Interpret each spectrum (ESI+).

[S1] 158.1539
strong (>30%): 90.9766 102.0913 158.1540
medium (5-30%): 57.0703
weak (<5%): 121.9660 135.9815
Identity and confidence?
C9H20NO+; most likely C9H19NO as [M+H]+. No structure assigned. Eluted at 210 s.
Peak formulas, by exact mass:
158.1540 = precursor
102.0913 = C5H12NO+ loss of C4H8
57.0703 = C4H9+ loss of C5H11NO

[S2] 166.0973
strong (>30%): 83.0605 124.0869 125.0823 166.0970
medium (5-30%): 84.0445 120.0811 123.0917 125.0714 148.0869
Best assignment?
C8H12N3O+; most likely C8H11N3O as [M+H]+. No structure assigned. Eluted at 214 s.
Candidates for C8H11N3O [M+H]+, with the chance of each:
9% N-(2,5-dimethylpyrimidin-4-yl)acetamide, CC(=O)Nc1nc(C)ncc1C (in silico)
4% CC(=O)Nc1cnc(C)nc1C (in silico)
4% CC(=O)Nc1nc(C)cnc1C (in silico)
83% none of these
Peak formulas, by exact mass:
166.0970 = precursor
148.0869 = C8H10N3+ loss of H2O
125.0714 = C6H9N2O+ loss of C2H3N
124.0869 = C6H10N3+ loss of C2H2O
123.0917 = C7H11N2+ loss of HNCO
84.0445 = C4H6NO+ loss of C4H6N2
83.0605 = C4H7N2+ loss of C4H5NO

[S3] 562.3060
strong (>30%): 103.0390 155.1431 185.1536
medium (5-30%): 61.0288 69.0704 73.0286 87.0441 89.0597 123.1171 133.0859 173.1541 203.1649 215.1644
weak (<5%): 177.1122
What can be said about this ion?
Tentative formulas, best first: C23H48NO14+ 0.57. Top candidate: [M+NH4]+ of C23H44O14. Assuming C23H48NO14+: peaks explained: 215.1644 C12H23O3+, 203.1649 C11H23O3+, 185.1536 C11H21O2+, 173.1541 C10H21O2+, 155.1431 C10H19O+, 133.0859 C6H13O3+, 123.1171 C9H15+, 103.0390 C4H7O3+, 89.0597 C4H9O2+, 87.0441 C4H7O2+, 73.0286 C3H5O2+, 69.0704 C5H9+, 61.0288 C2H5O2+. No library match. Eluted at 207 s.

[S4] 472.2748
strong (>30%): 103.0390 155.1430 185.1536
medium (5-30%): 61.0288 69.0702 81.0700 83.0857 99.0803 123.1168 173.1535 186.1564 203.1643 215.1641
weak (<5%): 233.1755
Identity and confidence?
C20H42NO11+; most likely C20H38O11 as [M+NH4]+. No structure assigned. Eluted at 215 s.
Peak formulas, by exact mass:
233.1755 = C12H25O4+
215.1641 = C12H23O3+
203.1643 = C11H23O3+
185.1536 = C11H21O2+
173.1535 = C10H21O2+
155.1430 = C10H19O+
123.1168 = C9H15+
103.0390 = C4H7O3+
99.0803 = C6H11O+
83.0857 = C6H11+
81.0700 = C6H9+
69.0702 = C5H9+
61.0288 = C2H5O2+

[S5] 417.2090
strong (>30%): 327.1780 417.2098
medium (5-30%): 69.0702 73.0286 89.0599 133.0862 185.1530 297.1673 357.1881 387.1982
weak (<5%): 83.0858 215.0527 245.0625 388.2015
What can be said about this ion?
C18H34NaO9+; most likely C18H34O9 as [M+Na]+. No structure assigned. This ion alone may not settle the call. Eluted at 207 s.
Peak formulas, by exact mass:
417.2098 = precursor
387.1982 = C17H32NaO8+ loss of CH2O
357.1881 = C16H30NaO7+ loss of C2H4O2
327.1780 = C15H28NaO6+ loss of C3H6O3
297.1673 = C14H26NaO5+ loss of C4H8O4
245.0625 = C8H14NaO7+ loss of C10H20O2
215.0527 = C7H12NaO6+
185.1530 = C11H21O2+
133.0862 = C6H13O3+
89.0599 = C4H9O2+
83.0858 = C6H11+
73.0286 = C3H5O2+
69.0702 = C5H9+

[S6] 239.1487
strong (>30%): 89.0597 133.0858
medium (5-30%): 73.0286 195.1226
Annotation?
Likely pentaethylene glycol, OCCOCCOCCOCCOCCO or a close isomer (C10H22O6, [M+H]+). Eluted at 203 s.
Candidates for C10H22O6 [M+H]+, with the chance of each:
43% pentaethylene glycol, OCCOCCOCCOCCOCCO
57% none of these
Peak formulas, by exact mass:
195.1226 = C8H19O5+ loss of C2H4O
133.0858 = C6H13O3+ loss of C4H10O3
89.0597 = C4H9O2+ loss of C6H14O4
73.0286 = C3H5O2+ loss of C7H18O4

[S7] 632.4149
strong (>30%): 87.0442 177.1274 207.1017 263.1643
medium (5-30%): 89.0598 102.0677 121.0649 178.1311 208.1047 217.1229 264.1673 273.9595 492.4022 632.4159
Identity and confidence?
C36H58NO8+; most likely C36H54O8 as [M+NH4]+. No structure assigned. Eluted at 218 s.
Candidates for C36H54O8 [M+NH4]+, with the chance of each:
16% Cc1cc(CCC(=O)OCCOCCCCOCCOC(=O)CCc2cc(C)c(O)c(C(C)(C)C)c2)cc(C(C)(C)C)c1O (in silico)
84% none of these
Peak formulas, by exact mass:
632.4159 = precursor
263.1643 = C16H23O3+
217.1229 = C14H17O2+
207.1017 = C12H15O3+
177.1274 = C12H17O+
121.0649 = C8H9O+
87.0442 = C4H7O2+

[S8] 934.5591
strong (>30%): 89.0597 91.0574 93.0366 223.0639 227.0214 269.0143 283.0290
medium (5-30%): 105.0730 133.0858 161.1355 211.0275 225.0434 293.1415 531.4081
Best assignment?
Small ions: 133.0858 C6H13O3+, 89.0597 C4H9O2+. Commonly read as 133.0858 (polyethylene glycol unit), 89.0597 (polyethylene glycol unit), though other structures fit. No formula scored well. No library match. Eluted at 221 s.

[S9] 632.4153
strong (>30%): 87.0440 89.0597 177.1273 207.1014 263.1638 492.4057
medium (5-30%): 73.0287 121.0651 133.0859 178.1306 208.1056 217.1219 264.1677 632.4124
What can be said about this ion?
Small ions: 133.0859 C6H13O3+, 121.0651 C8H9O+, 89.0597 C4H9O2+, 87.0440 C4H7O2+, 73.0287 C3H5O2+. Commonly read as 133.0859 (polyethylene glycol unit), 89.0597 (polyethylene glycol unit), though other structures fit. No formula scored well. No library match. Eluted at 202 s.

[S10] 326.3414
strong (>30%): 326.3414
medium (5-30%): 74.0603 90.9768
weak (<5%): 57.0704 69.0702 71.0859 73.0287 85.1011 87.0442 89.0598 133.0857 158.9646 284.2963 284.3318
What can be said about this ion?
C21H44NO+; most likely C21H43NO as [M+H]+. No structure assigned. A better scan would help confirm this. Eluted at 206 s.
Candidates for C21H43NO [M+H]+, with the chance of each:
43% N-methyl-N-octadecylacetamide, CCCCCCCCCCCCCCCCCCN(C)C(C)=O
57% none of these
Peak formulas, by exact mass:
326.3414 = precursor
284.3318 = C19H42N+ loss of C2H2O
85.1011 = C6H13+
74.0603 = C3H8NO+
71.0859 = C5H11+
69.0702 = C5H9+
57.0704 = C4H9+

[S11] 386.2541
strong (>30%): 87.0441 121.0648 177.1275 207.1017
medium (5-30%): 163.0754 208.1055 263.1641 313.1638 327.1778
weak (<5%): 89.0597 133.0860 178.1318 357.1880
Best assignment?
[M+NH4]+ of C20H32O6, probably Cc1cc(CCC(=O)OCCOCCOCCO)cc(C(C)(C)C)c1O. Eluted at 204 s.
Candidates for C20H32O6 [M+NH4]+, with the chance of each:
80% Cc1cc(CCC(=O)OCCOCCOCCO)cc(C(C)(C)C)c1O
20% none of these
Peak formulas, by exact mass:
313.1638 = C16H25O6+ (piece *c1cc(CCC(=O)OCCOCCOCCO)cc(C)c1O)
207.1017 = C12H15O3+ loss of C8H21NO3
177.1275 = C12H17O+ (piece *Cc1cc(C)c(O)c(C(C)(C)C)c1)
163.0754 = C10H11O2+
133.0860 = C6H13O3+ (piece *CCOCCOCCO)
121.0648 = C8H9O+
89.0597 = C4H9O2+ (piece *CCOCCO)
87.0441 = C4H7O2+

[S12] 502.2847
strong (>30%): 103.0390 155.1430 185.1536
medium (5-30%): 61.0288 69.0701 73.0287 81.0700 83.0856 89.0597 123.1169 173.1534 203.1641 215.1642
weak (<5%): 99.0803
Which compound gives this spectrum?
C21H44NO12+; most likely C21H40O12 as [M+NH4]+. No structure assigned. Eluted at 216 s.
Peak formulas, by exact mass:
215.1642 = C12H23O3+
203.1641 = C11H23O3+
185.1536 = C11H21O2+
173.1534 = C10H21O2+
155.1430 = C10H19O+
123.1169 = C9H15+
103.0390 = C4H7O3+
99.0803 = C6H11O+
89.0597 = C4H9O2+
83.0856 = C6H11+
81.0700 = C6H9+
73.0287 = C3H5O2+
69.0701 = C5H9+
61.0288 = C2H5O2+

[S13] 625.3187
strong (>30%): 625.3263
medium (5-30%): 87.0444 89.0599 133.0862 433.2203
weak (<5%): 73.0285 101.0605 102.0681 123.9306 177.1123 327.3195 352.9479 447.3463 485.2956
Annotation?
Small ions: 133.0862 C6H13O3+, 89.0599 C4H9O2+, 87.0444 C4H7O2+, 73.0285 C3H5O2+. Commonly read as 133.0862 (polyethylene glycol unit), 89.0599 (polyethylene glycol unit), though other structures fit. Tentative formulas, best first: C30H50NaO12+ 0.24; C32H49O12+ 0.09. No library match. Eluted at 216 s.

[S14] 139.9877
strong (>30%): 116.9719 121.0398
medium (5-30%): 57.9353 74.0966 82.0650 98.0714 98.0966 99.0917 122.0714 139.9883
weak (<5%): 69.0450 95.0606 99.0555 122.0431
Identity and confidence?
Reads as inorganic or metal-containing ion. A better scan would help confirm this. Eluted at 205 s.

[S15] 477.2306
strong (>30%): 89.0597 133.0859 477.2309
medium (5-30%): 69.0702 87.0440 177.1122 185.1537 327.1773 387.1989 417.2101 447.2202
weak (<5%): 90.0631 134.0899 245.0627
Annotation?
C20H38NaO11+; most likely C20H38O11 as [M+Na]+. No structure assigned. This ion alone may not settle the call. Eluted at 213 s.
Peak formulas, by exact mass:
477.2309 = precursor
447.2202 = C19H36NaO10+ loss of CH2O
417.2101 = C18H34NaO9+ loss of C2H4O2
387.1989 = C17H32NaO8+ loss of C3H6O3
327.1773 = C15H28NaO6+ loss of C5H10O5
245.0627 = C8H14NaO7+
185.1537 = C11H21O2+
177.1122 = C8H17O4+
133.0859 = C6H13O3+
89.0597 = C4H9O2+
87.0440 = C4H7O2+
69.0702 = C5H9+

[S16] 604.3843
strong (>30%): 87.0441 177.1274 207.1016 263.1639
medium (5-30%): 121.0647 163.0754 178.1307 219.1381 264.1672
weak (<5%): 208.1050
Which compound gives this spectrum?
[M+NH4]+ of C34H50O8; best candidate, uncertain: Cc1cc(CCC(=O)OCCOCCOCCOC(=O)CCc2cc(C)c(O)c(C(C)(C)C)c2)cc(C(C)(C)C)c1O. Eluted at 204 s.
Candidates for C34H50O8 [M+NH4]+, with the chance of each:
62% Cc1cc(CCC(=O)OCCOCCOCCOC(=O)CCc2cc(C)c(O)c(C(C)(C)C)c2)cc(C(C)(C)C)c1O
38% none of these
Peak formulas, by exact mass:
263.1639 = C16H23O3+
219.1381 = C14H19O2+
207.1016 = C12H15O3+
177.1274 = C12H17O+
163.0754 = C10H11O2+
121.0647 = C8H9O+
87.0441 = C4H7O2+

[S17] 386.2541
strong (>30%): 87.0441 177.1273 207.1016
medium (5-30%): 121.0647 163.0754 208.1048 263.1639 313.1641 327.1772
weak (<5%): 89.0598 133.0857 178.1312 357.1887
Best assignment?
[M+NH4]+ of C20H32O6, probably Cc1cc(CCC(=O)OCCOCCOCCO)cc(C(C)(C)C)c1O. Eluted at 219 s.
Candidates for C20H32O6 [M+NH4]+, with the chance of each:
80% Cc1cc(CCC(=O)OCCOCCOCCO)cc(C(C)(C)C)c1O
20% none of these
Peak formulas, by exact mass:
313.1641 = C16H25O6+ (piece *c1cc(CCC(=O)OCCOCCOCCO)cc(C)c1O)
207.1016 = C12H15O3+ loss of C8H21NO3
177.1273 = C12H17O+ (piece *Cc1cc(C)c(O)c(C(C)(C)C)c1)
163.0754 = C10H11O2+
133.0857 = C6H13O3+ (piece *CCOCCOCCO)
121.0647 = C8H9O+
89.0598 = C4H9O2+ (piece *CCOCCO)
87.0441 = C4H7O2+

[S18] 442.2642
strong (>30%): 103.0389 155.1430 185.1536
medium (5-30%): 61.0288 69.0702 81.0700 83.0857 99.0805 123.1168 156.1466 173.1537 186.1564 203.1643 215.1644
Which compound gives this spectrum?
C19H40NO10+; most likely C19H36O10 as [M+NH4]+. No structure assigned. Eluted at 212 s.
Peak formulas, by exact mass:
215.1644 = C12H23O3+
203.1643 = C11H23O3+
185.1536 = C11H21O2+
173.1537 = C10H21O2+
155.1430 = C10H19O+
123.1168 = C9H15+
103.0389 = C4H7O3+
99.0805 = C6H11O+
83.0857 = C6H11+
81.0700 = C6H9+
69.0702 = C5H9+
61.0288 = C2H5O2+

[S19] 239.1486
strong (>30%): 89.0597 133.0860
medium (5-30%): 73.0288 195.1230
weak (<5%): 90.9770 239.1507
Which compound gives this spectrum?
Likely pentaethylene glycol, OCCOCCOCCOCCOCCO or a close isomer (C10H22O6, [M+H]+). Eluted at 219 s.
Candidates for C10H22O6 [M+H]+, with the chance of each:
43% pentaethylene glycol, OCCOCCOCCOCCOCCO
57% none of these
Peak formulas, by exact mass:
239.1507 = precursor
195.1230 = C8H19O5+ loss of C2H4O
133.0860 = C6H13O3+ loss of C4H10O3
89.0597 = C4H9O2+ loss of C6H14O4
73.0288 = C3H5O2+ loss of C7H18O4

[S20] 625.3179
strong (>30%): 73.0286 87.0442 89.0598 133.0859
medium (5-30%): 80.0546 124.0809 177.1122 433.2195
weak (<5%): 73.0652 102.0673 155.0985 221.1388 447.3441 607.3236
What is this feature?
Small ions: 133.0859 C6H13O3+, 89.0598 C4H9O2+, 87.0442 C4H7O2+, 73.0286 C3H5O2+. Commonly read as 133.0859 (polyethylene glycol unit), 89.0598 (polyethylene glycol unit), though other structures fit. No formula scored well. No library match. Eluted at 200 s.

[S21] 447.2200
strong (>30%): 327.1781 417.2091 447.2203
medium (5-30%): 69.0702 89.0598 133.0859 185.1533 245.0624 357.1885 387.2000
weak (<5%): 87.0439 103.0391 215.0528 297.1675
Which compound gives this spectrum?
C19H36NaO10+; most likely C19H36O10 as [M+Na]+. No structure assigned. This ion alone may not settle the call. Eluted at 209 s.
Peak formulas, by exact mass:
447.2203 = precursor
417.2091 = C18H34NaO9+ loss of CH2O
357.1885 = C16H30NaO7+ loss of C3H6O3
327.1781 = C15H28NaO6+ loss of C4H8O4
297.1675 = C14H26NaO5+ loss of C5H10O5
245.0624 = C8H14NaO7+
215.0528 = C7H12NaO6+
185.1533 = C11H21O2+
133.0859 = C6H13O3+
103.0391 = C4H7O3+
89.0598 = C4H9O2+
87.0439 = C4H7O2+
69.0702 = C5H9+

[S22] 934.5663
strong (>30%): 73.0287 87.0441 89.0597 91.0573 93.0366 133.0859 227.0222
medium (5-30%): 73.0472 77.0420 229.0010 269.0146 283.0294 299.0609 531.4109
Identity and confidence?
Small ions: 133.0859 C6H13O3+, 89.0597 C4H9O2+, 87.0441 C4H7O2+, 73.0287 C3H5O2+. Commonly read as 133.0859 (polyethylene glycol unit), 89.0597 (polyethylene glycol unit), though other structures fit. No formula scored well. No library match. Eluted at 205 s.

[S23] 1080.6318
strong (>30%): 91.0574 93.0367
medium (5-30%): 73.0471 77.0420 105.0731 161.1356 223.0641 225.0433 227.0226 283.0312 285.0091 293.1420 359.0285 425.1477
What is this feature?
No formula scored well. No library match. Eluted at 202 s.

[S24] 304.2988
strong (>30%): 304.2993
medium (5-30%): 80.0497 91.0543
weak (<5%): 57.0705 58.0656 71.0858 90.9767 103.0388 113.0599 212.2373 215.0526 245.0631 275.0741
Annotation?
[M]+ of C21H38N; a weak lead is Benzododecinium, CCCCCCCCCCCC[N+](C)(C)Cc1ccccc1 or something close to it. Eluted at 206 s.
Candidates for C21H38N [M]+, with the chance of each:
34% Benzododecinium, CCCCCCCCCCCC[N+](C)(C)Cc1ccccc1
10% Cetylpyridinium, CCCCCCCCCCCCCCCC[n+]1ccccc1
56% none of these
Peak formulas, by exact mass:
304.2993 = precursor
212.2373 = C14H30N+ loss of C7H8
91.0543 = C7H7+
80.0497 = C5H6N+
71.0858 = C5H11+
58.0656 = C3H8N+
57.0705 = C4H9+

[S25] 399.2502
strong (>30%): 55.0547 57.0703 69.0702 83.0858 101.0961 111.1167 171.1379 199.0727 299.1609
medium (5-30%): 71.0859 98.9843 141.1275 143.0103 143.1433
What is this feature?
[M+H]+ of C18H39O7P, probably Tri(butoxyethyl)phosphate, CCCCOCCOP(=O)(OCCOCCCC)OCCOCCCC. Likely class: Organic phosphoric acids and derivatives. Eluted at 215 s.
Candidates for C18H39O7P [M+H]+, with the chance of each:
80% Tri(butoxyethyl)phosphate, CCCCOCCOP(=O)(OCCOCCCC)OCCOCCCC
4% tris[2-(2-methylpropoxy)ethyl] phosphate, CC(C)COCCOP(=O)(OCCOCC(C)C)OCCOCC(C)C
16% none of these
Peak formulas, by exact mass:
299.1609 = C12H28O6P+ (piece *OP(=O)(OCCOCCCC)OCCOCCCC)
199.0727 = C6H16O5P+
171.1379 = C10H19O2+
143.1433 = C9H19O+
143.0103 = C2H8O5P+
141.1275 = C9H17O+
111.1167 = C8H15+
101.0961 = C6H13O+ (piece *CCOCCCC)
98.9843 = H4O4P+
83.0858 = C6H11+
71.0859 = C5H11+
69.0702 = C5H9+
57.0703 = C4H9+ (piece *CCCC)
55.0547 = C4H7+

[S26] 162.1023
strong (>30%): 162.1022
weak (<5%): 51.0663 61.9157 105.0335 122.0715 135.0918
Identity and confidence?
Best ion formula, uncertain: C9H12N3+. Eluted at 216 s.

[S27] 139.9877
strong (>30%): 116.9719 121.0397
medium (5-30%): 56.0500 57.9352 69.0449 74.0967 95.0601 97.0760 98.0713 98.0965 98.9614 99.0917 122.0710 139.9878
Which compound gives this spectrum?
Reads as nickel adduct ion (NiC4H6N2+). Eluted at 220 s.

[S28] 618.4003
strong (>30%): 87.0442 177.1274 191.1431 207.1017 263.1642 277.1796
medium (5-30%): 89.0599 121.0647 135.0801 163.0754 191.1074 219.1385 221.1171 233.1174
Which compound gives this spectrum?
C35H56NO8+; most likely C35H52O8 as [M+NH4]+. No structure assigned. Likely class: Benzene and substituted derivatives. Eluted at 209 s.
Candidates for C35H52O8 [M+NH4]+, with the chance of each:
6% COc1c(C)cc(CCC(=O)OCCOCCOCCOC(=O)CCc2cc(C)c(O)c(C(C)(C)C)c2)cc1C(C)(C)C
5% CCC(C)(C)c1cc(CCC(=O)OCCOCCOCCOC(=O)CCc2cc(C)c(O)c(C(C)(C)C)c2)cc(C)c1O (in silico)
3% Cc1cc(CCC(=O)OCCOCCOCCOC(=O)CCc2cc(C(C)(C)C)c(O)c(C)c2C)cc(C(C)(C)C)c1O (in silico)
86% none of these
Peak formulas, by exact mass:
277.1796 = C17H25O3+
263.1642 = C16H23O3+
233.1174 = C14H17O3+
221.1171 = C13H17O3+
219.1385 = C14H19O2+
207.1017 = C12H15O3+
191.1431 = C13H19O+
191.1074 = C12H15O2+
177.1274 = C12H17O+
163.0754 = C10H11O2+
135.0801 = C9H11O+
121.0647 = C8H9O+
87.0442 = C4H7O2+

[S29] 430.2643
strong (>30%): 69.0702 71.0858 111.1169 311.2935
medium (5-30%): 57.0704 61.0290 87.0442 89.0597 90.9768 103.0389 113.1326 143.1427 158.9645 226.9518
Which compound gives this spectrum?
Small ions: 143.1427 C9H19O+, 113.1326 C8H17+, 111.1169 C8H15+, 103.0389 C4H7O3+, 89.0597 C4H9O2+, 87.0442 C4H7O2+, 71.0858 C5H11+, 69.0702 C5H9+, 61.0290 C2H5O2+, 57.0704 C4H9+. Commonly read as 89.0597 (polyethylene glycol unit), though other structures fit. Tentative formulas, best first: C18H40NO10+ 0.40. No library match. Eluted at 205 s.

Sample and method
Acquired on: Q Exactive
Sample metadata: method: Kinetex 1.3 um C18; run type: blank
Title: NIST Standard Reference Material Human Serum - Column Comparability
